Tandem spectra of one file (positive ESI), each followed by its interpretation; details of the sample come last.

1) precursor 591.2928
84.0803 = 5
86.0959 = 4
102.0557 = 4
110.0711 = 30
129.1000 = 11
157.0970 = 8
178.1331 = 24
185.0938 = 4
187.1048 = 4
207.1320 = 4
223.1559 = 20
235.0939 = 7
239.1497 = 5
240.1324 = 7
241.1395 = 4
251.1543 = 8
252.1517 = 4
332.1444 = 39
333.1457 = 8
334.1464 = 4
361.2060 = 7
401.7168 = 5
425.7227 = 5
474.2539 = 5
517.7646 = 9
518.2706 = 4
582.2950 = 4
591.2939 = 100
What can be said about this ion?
Fragments with one fitting formula: 102.0557 C4H8NO2+, 86.0959 C5H12N+, 84.0803 C5H10N+. Observed at 82 s.

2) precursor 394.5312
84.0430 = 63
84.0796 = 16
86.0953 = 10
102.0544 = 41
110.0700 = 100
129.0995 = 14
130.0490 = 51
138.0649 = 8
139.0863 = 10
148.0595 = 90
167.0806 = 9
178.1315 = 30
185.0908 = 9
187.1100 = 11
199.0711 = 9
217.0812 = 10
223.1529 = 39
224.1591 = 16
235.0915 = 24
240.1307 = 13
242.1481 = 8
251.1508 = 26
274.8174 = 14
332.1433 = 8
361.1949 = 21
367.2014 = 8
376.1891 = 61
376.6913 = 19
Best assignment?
Fragments with one fitting formula: 102.0544 C4H8NO2+, 86.0953 C5H12N+, 84.0796 C5H10N+. Observed at 82 s.

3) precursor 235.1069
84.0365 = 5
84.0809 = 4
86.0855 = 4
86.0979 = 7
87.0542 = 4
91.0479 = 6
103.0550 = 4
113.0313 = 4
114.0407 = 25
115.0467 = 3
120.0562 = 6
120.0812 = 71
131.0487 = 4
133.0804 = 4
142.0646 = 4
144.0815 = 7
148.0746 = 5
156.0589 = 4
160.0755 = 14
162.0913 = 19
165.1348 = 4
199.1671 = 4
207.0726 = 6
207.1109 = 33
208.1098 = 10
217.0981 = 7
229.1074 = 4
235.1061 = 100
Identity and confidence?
Ion C12H15N2O3+, likely [M+H]+ of C12H14N2O3; structure open. Estimated probability 0.81. Observed at 82 s.
Annotated peaks: 84.0809 = C5H10N+ | 87.0542 = C3H7N2O+ | 103.0550 = C8H7+ | 120.0812 = C8H10N+ | 131.0487 = C9H7O+ | 142.0646 = C10H8N+ | 144.0815 = C10H10N+ | 148.0746 = C9H10NO+ | 160.0755 = C10H10NO+ | 162.0913 = C10H12NO+ | 207.1109 = C11H15N2O2+ | 217.0981 = C12H13N2O2+ | 235.1061 = C12H15N2O3+ (precursor)
Candidates for C12H14N2O3 [M+H]+, with the chance of each: 0.14 CYCLO(-PHE-SER), O=C1NC(Cc2ccccc2)C(=O)NC1CO | 0.86 none of these

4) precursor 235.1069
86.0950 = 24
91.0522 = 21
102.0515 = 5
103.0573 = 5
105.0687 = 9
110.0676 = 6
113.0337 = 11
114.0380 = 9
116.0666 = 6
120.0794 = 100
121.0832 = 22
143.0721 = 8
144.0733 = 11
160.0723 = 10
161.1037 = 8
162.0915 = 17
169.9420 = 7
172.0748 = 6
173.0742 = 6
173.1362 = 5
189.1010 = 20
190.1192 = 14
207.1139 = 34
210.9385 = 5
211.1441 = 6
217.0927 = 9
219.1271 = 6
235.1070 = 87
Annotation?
[M+H]+ of C12H14N2O3; a weak lead is CYCLO(-PHE-SER), O=C1NC(Cc2ccccc2)C(=O)NC1CO or something close to it. Estimated probability 0.69. Observed at 83 s.
Annotated peaks: 105.0687 = C8H9+ | 113.0337 = C4H5N2O2+ | 120.0794 = C8H10N+ | 162.0915 = C10H12NO+ | 172.0748 = C11H10NO+ | 189.1010 = C11H13N2O+ | 207.1139 = C11H15N2O2+ | 235.1070 = C12H15N2O3+ (precursor)
Candidates for C12H14N2O3 [M+H]+, with the chance of each: 0.69 CYCLO(-PHE-SER), O=C1NC(Cc2ccccc2)C(=O)NC1CO | 0.31 none of these

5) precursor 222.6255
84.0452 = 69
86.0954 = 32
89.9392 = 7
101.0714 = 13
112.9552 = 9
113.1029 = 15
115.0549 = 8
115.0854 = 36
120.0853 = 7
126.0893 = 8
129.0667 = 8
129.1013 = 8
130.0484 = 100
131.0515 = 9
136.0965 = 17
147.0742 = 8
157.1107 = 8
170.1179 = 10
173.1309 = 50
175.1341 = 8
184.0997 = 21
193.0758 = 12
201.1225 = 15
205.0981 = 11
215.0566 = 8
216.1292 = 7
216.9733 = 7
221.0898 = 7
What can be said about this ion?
No confident match or formula. Observed at 84 s.

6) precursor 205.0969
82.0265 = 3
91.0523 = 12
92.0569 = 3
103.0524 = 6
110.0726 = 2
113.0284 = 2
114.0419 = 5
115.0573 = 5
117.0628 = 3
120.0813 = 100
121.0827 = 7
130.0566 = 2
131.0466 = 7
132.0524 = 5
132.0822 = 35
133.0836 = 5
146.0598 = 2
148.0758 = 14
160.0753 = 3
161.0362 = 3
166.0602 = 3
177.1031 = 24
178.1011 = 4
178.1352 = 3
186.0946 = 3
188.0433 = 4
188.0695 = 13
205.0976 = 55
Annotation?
[M+H]+ of C11H12N2O2; a weak lead is O=C1CNC(=O)C(Cc2ccccc2)N1 or something close to it. Estimated probability 0.55. Observed at 84 s.
Annotated peaks: 91.0523 = C7H7+ | 103.0524 = C8H7+ | 120.0813 = C8H10N+ | 148.0758 = C9H10NO+ | 177.1031 = C10H13N2O+ | 188.0695 = C11H10NO2+ | 205.0976 = C11H13N2O2+ (precursor)
Candidates for C11H12N2O2 [M+H]+, with the chance of each: 0.55 O=C1CNC(=O)C(Cc2ccccc2)N1 | 0.45 none of these

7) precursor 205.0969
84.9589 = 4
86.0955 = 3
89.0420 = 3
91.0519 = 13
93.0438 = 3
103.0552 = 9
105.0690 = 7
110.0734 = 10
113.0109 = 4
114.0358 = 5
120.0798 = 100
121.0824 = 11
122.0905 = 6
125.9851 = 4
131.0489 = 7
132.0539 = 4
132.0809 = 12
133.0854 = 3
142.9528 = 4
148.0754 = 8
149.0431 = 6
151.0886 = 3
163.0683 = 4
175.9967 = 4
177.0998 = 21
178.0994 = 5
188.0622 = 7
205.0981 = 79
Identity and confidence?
Ion C11H13N2O2+, likely [M+H]+ of C11H12N2O2; structure open. This scan alone may not settle the call. Estimated probability 0.92. Observed at 85 s.
Annotated peaks: 103.0552 = C8H7+ | 105.0690 = C8H9+ | 120.0798 = C8H10N+ | 131.0489 = C9H7O+ | 132.0809 = C9H10N+ | 148.0754 = C9H10NO+ | 205.0981 = C11H13N2O2+ (precursor)
Candidates for C11H12N2O2 [M+H]+, with the chance of each: 0.38 O=C1CNC(=O)C(Cc2ccccc2)N1 | 0.03 5-benzyl-1,3-diazinane-4,6-dione, O=C1NCNC(=O)C1Cc1ccccc1 | 0.59 none of these

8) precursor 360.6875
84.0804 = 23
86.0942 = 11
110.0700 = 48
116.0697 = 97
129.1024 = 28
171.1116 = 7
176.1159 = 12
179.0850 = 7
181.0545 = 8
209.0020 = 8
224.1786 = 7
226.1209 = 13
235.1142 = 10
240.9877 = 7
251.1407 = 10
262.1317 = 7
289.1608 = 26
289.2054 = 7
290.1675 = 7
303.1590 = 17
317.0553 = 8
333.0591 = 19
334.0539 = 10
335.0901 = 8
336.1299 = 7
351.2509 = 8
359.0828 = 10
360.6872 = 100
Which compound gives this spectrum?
Fragments with one fitting formula: 116.0697 C5H10NO2+, 84.0804 C5H10N+. Observed at 86 s.

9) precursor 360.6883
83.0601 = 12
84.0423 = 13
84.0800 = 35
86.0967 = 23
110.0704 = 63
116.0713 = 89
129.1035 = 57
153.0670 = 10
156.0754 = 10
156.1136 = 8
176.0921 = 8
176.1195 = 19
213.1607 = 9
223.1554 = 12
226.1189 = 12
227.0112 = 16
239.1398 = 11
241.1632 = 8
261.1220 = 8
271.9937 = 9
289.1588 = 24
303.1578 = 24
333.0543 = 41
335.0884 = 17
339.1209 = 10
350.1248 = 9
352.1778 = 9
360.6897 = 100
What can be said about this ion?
Fragments with one fitting formula: 129.1035 C6H13N2O+, 116.0713 C5H10NO2+, 86.0967 C5H12N+, 84.0800 C5H10N+. Observed at 87 s.

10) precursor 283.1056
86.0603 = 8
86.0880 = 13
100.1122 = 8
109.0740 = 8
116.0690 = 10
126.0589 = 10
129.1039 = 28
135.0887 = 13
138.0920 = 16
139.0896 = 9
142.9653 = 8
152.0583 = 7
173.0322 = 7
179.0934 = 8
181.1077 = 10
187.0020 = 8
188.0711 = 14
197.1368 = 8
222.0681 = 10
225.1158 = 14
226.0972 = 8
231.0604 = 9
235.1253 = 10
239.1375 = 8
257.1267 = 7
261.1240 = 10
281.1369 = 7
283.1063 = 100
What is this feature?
The ion is C14H16N2NaO3+. Another ion of the same compound would help confirm this. Observed at 87 s.

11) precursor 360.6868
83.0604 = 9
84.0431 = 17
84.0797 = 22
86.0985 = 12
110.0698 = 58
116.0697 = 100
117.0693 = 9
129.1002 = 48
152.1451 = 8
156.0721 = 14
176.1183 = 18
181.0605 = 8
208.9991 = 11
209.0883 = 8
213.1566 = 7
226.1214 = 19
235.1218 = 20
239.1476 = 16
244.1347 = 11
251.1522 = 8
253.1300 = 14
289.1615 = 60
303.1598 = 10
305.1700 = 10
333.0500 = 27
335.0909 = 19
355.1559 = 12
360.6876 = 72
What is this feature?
Fragments with one fitting formula: 116.0697 C5H10NO2+, 84.0797 C5H10N+, 83.0604 C4H7N2+. Observed at 88 s.

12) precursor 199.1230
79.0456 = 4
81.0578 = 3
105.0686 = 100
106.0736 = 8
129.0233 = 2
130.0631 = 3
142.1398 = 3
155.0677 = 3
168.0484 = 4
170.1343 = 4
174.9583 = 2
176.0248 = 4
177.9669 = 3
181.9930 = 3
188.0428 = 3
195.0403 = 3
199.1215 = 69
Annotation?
The ion is C13H15N2+. This scan alone may not settle the call. Estimated probability 0.97. Observed at 88 s.
Annotated peaks: 105.0686 = C8H9+ | 199.1215 = C13H15N2+ (precursor)
Candidates, with the chance of each: 0.40 1-[(3-methylphenyl)methyl]pyridin-1-ium-2-amine, Cc1cccc(C[n+]2ccccc2N)c1 as [M]+ | 0.11 1-[(3-methylphenyl)methyl]pyridin-4-imine, Cc1cccc(Cn2ccc(=N)cc2)c1 as [M+H]+ | 0.07 1-[(2-methylphenyl)methyl]pyridin-4-imine, Cc1ccccc1Cn1ccc(=N)cc1 as [M+H]+ | 0.42 none of these

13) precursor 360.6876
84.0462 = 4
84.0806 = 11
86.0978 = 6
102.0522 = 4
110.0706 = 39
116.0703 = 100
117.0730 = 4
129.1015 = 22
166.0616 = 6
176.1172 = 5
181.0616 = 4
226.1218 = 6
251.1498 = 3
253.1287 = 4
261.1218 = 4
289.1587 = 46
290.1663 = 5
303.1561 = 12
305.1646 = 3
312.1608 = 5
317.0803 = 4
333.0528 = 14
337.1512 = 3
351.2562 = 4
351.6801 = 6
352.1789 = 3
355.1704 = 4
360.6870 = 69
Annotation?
Fragments with one fitting formula: 116.0703 C5H10NO2+, 86.0978 C5H12N+, 84.0806 C5H10N+. Observed at 88 s.

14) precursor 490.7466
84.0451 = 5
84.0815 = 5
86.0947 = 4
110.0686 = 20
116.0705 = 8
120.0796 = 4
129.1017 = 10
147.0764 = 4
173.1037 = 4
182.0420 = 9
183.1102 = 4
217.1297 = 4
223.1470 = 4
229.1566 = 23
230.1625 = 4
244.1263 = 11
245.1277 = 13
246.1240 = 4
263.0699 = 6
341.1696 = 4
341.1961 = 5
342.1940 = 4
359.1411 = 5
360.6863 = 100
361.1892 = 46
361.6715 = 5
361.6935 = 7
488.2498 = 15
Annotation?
Fragments with one fitting formula: 116.0705 C5H10NO2+, 84.0451 C4H6NO+. Observed at 90 s.

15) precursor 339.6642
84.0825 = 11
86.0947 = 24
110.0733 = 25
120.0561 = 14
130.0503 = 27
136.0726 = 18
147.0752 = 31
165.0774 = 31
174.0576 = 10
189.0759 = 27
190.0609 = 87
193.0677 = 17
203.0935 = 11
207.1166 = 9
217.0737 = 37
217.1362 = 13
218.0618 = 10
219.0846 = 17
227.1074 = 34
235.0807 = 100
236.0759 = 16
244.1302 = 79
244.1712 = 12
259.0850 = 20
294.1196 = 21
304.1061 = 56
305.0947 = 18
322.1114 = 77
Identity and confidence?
Fragments with one fitting formula: 86.0947 C5H12N+. Observed at 91 s.

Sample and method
Species: Escherichia coli
Mass spectrometer: maXis 4G
Extract: solid-phase extraction, methanol eluate
Medium: tryptic soy broth
Material: culture supernatant
Dataset: AMG Bloom Attack
Keywords: bacteria, cultures, bloom
